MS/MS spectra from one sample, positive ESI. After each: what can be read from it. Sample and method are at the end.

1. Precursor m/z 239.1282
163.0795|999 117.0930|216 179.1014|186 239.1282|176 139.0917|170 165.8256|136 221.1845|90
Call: Ion formula C13H19O4+; adduct and structure open. A better scan would help confirm this. Some main peaks are unassigned, so the spectrum may be mixed. Eluted at 268 s.

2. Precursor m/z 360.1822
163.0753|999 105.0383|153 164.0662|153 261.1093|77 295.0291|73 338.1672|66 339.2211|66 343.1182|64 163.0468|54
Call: [M+NH4]+ of C20H22O5; probably Di(propylene glycol) dibenzoate, CC(COCC(C)OC(=O)c1ccccc1)OC(=O)c1ccccc1 or a near isomer. Likely class: Benzene and substituted derivatives. A better scan would help confirm this. Eluted at 275 s.
Possible structures for C20H22O5 [M+NH4]+ (probability): 46% Di(propylene glycol) dibenzoate, CC(COCC(C)OC(=O)c1ccccc1)OC(=O)c1ccccc1 | 19% 2-(2-benzoyloxypropoxy)propyl benzoate, CC(COC(=O)c1ccccc1)OCC(C)OC(=O)c1ccccc1 | 9% 2-(1-benzoyloxypropan-2-yloxy)propyl benzoate, CC(COC(=O)c1ccccc1)OC(C)COC(=O)c1ccccc1 | 8% 3-(3-benzoyloxypropoxy)propyl benzoate, O=C(OCCCOCCCOC(=O)c1ccccc1)c1ccccc1 | 18% other
Peak formulas, by exact mass: 163.0753 C10H11O2+ loss of C10H15NO3

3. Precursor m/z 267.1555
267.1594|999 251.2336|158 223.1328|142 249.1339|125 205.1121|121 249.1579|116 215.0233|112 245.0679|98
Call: Tentative composition C15H23O4+. A better scan would help confirm this. Eluted at 273 s.

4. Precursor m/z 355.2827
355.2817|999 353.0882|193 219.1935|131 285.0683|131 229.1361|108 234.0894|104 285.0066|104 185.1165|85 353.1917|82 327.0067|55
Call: Tentative composition C21H39O4+. Eluted at 279 s.

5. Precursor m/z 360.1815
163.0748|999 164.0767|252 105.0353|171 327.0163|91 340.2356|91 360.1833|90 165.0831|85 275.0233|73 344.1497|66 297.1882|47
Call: [M+NH4]+ of C20H22O5; best candidate, uncertain: Di(propylene glycol) dibenzoate, CC(COCC(C)OC(=O)c1ccccc1)OC(=O)c1ccccc1. Likely class: Benzene and substituted derivatives. Eluted at 277 s.
Possible structures for C20H22O5 [M+NH4]+ (probability): 61% Di(propylene glycol) dibenzoate, CC(COCC(C)OC(=O)c1ccccc1)OC(=O)c1ccccc1 | 14% 2-(2-benzoyloxypropoxy)propyl benzoate, CC(COC(=O)c1ccccc1)OCC(C)OC(=O)c1ccccc1 | 6% 2-(1-benzoyloxypropan-2-yloxy)propyl benzoate, CC(COC(=O)c1ccccc1)OC(C)COC(=O)c1ccccc1 | 4% 3-(3-benzoyloxypropoxy)propyl benzoate, O=C(OCCCOCCCOC(=O)c1ccccc1)c1ccccc1 | 15% other
Peak formulas, by exact mass: 360.1833 C20H26NO5+ precursor | 344.1497 C19H22NO5+ loss of CH4 | 163.0748 C10H11O2+ loss of C10H15NO3 | 105.0353 C7H5O+

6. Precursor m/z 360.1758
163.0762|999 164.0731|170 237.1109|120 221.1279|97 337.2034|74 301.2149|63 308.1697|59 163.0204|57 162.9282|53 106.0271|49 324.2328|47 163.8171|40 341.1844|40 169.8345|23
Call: Ion formula C20H26NO5+; adduct and structure open. A better scan would help confirm this. Eluted at 272 s.
Peak formulas, by exact mass: 237.1109 C13H17O4+ loss of C7H9NO | 163.0762 C10H11O2+ loss of C10H15NO3 | 106.0271 C6H4NO+

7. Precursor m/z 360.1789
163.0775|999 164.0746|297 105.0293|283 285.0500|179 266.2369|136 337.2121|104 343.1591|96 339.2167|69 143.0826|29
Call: Tentative composition C20H26NO5+. A better scan would help confirm this. Some main peaks are unassigned, so the spectrum may be mixed. Eluted at 280 s.

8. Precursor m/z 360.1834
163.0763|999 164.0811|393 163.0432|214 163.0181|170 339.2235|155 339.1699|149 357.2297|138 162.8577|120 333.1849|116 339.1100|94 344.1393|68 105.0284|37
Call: Ion formula C20H26NO5+; adduct and structure open. A better scan would help confirm this. Eluted at 270 s.
Peak formulas, by exact mass: 163.0763 C10H11O2+ loss of C10H15NO3

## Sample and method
Mass spectrometer: maXis
Method: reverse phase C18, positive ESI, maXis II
Run type: blank
Title: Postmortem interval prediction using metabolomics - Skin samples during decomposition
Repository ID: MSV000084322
